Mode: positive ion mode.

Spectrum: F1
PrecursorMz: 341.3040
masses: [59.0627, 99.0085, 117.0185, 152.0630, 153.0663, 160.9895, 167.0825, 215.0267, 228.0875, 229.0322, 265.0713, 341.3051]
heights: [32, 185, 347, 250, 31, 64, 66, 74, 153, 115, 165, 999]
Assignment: Best ion formula, uncertain: C21H41O3+. This scan alone may not settle the call. tR 3.8 min.

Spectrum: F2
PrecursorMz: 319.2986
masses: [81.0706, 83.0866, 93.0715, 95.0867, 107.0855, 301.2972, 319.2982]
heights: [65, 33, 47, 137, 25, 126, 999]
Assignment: The ion is C22H39O+. This scan alone may not settle the call. tR 4.0 min.

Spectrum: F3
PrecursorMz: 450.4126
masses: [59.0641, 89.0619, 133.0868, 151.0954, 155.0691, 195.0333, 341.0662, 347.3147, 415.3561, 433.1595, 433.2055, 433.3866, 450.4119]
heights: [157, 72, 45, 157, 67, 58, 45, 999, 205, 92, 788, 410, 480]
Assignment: Ion C25H56NO5+, likely [M+NH4]+ of C25H52O5; structure open. tR 3.9 min.
Annotated peaks: 151.0954 C6H15O4+; 347.3147 C20H43O4+; 433.3866 C25H53O5+ (loss of NH3); 450.4119 C25H56NO5+ precursor

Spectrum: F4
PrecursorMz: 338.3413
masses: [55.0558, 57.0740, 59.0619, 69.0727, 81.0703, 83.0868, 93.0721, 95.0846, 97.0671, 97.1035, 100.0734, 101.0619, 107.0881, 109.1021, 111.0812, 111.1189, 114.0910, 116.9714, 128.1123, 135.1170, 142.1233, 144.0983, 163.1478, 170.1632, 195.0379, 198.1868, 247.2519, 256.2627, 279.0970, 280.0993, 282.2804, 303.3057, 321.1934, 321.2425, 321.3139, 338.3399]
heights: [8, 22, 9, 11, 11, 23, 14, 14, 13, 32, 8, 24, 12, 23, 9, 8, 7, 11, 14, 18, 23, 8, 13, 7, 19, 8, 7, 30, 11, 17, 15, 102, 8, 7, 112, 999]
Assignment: Ion C22H44NO+, likely [M+H]+ of C22H43NO; structure open. tR 4.1 min.
Annotated peaks: 81.0703 C6H9+; 95.0846 C7H11+; 109.1021 C8H13+; 111.0812 C7H11O+; 114.0910 C6H12NO+; 135.1170 C10H15+; 142.1233 C8H16NO+; 163.1478 C12H19+; 256.2627 C16H34NO+ (loss of C6H10); 282.2804 C18H36NO+ (loss of C4H8); 303.3057 C22H39+ (loss of H2O + NH3); 321.3139 C22H41O+ (loss of NH3); 338.3399 C22H44NO+ precursor

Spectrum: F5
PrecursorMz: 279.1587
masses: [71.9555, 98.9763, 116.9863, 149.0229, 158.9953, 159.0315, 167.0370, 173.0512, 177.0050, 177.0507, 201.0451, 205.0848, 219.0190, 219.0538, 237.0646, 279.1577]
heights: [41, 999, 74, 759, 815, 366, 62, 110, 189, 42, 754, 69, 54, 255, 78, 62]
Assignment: Reads as calcium adduct ion (CaC10H27N2O4+). tR 4.2 min.

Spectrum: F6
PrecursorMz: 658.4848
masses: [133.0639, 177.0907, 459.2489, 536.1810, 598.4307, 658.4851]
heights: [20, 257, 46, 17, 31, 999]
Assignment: Candidate ion formulas, none certain: C36H68NO9+ (score 0.30, explains 89%). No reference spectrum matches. tR 3.8 min.

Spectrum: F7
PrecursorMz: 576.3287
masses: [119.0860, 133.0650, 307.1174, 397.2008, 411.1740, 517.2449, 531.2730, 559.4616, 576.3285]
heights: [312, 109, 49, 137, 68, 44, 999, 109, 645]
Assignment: Mass differences fit C2H7N to 531.2730. Low-mass fragments fit 119.0860 C9H11+. Candidate ion formulas, none certain: C35H46NO6+ (score 0.45, explains 73%). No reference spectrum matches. tR 3.7 min.

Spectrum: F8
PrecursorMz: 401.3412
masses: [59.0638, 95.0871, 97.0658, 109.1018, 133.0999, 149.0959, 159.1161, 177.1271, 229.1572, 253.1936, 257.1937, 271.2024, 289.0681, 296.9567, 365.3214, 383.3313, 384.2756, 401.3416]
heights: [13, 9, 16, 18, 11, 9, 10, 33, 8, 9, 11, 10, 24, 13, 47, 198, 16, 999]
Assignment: The ion is C27H45O2+. This scan alone may not settle the call. tR 3.9 min.
Annotated peaks: 97.0658 C6H9O+; 109.1018 C8H13+; 149.0959 C10H13O+; 159.1161 C12H15+; 177.1271 C12H17O+; 229.1572 C16H21O+; 365.3214 C27H41+ (loss of 2 H2O); 383.3313 C27H43O+ (loss of H2O); 401.3416 C27H45O2+ precursor
Structure candidates, most likely first: alfacalcidol, C=C1C(=CC=C2CCCC3(C)C2CCC3C(C)CCCC(C)C)CC(O)CC1O as [M+H]+ (0.24); 7-Dehydrocholesterol 5,6-oxide, CC(C)CCCC(C)C1CCC2C3=CC4OC45CC(O)CCC5(C)C3CCC21C as [M+H]+ (0.10); cholestan-6-oxo-3,5-diol (LMST01010126), CC(C)CCCC(C)C1CCC2C3CC(=O)C4(O)CC(O)CCC4(C)C3CCC12C as [M+H-H2O]+ (0.07); Cholesta-5,7-diene-1,3-diol, CC(C)CCCC(C)C1CCC2C3=CC=C4CC(O)CC(O)C4(C)C3CCC21C as [M+H]+ (0.05); other (0.54)

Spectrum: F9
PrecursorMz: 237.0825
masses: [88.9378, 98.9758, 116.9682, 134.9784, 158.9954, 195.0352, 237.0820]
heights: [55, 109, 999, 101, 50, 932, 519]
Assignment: Reads as calcium adduct ion (CaC8H21O3S+). tR 3.6 min.

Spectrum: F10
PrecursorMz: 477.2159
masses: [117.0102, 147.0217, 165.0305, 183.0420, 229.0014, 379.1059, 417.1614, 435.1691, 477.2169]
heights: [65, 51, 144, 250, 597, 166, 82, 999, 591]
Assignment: Best ion formula, uncertain: C22H39O7P2+. tR 4.0 min.
Annotated peaks: 147.0217 C5H8O3P+; 165.0305 C5H10O4P+; 229.0014 C5H11O6P2+; 379.1059 C15H25O7P2+ (loss of C7H14); 417.1614 C19H31O6P2+ (loss of C3H8O); 435.1691 C19H33O7P2+ (loss of C3H6); 477.2169 C22H39O7P2+ precursor

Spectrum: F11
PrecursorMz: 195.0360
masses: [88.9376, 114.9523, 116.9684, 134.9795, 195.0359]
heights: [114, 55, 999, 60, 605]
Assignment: Likely inorganic or metal-containing ion. tR 3.6 min.

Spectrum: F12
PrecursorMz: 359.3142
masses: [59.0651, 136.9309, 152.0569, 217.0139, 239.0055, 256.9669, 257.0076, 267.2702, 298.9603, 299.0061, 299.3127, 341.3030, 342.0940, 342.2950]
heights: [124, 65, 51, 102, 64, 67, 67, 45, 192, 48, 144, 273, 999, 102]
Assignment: Best ion formula, uncertain: C21H43O4+. tR 3.8 min.

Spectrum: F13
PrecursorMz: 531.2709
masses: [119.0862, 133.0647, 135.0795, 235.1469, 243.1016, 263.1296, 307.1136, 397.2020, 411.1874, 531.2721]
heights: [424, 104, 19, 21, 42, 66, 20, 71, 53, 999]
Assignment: Best ion formula, uncertain: C33H39O6+. Another ion of the same compound would help confirm this. tR 3.6 min.
Annotated peaks: 119.0862 C9H11+; 133.0647 C9H9O+; 135.0795 C9H11O+; 235.1469 C18H19+; 243.1016 C15H15O3+; 263.1296 C15H19O4+; 397.2020 C24H29O5+; 531.2721 C33H39O6+ precursor

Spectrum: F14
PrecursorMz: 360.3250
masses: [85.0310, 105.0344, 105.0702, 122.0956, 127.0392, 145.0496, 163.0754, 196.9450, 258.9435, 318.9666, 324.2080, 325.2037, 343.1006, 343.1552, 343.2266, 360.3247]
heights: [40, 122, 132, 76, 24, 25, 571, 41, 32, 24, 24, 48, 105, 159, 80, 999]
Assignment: The ion is C24H42NO+. tR 4.0 min.

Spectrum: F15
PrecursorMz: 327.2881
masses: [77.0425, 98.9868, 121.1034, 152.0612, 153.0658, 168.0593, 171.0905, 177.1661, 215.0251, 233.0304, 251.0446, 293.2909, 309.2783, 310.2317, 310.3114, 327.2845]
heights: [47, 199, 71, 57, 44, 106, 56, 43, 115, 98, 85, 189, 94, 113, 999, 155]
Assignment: Best ion formula, uncertain: C20H39O3+. The call may need more than this one scan. tR 3.8 min.

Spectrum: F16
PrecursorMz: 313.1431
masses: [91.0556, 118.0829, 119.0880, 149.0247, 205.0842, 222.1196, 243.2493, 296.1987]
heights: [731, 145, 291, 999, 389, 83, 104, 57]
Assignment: Best ion formula, uncertain: C19H21O4+. This scan alone may not settle the call. tR 3.7 min.

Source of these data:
Organism: Homo sapiens
Run details: treatment: aromatase inhibitor therapy; clinical group: stopped therapy within 6 months due to arthralgia; method: positive mode; material: serum; time: 3 months
Project: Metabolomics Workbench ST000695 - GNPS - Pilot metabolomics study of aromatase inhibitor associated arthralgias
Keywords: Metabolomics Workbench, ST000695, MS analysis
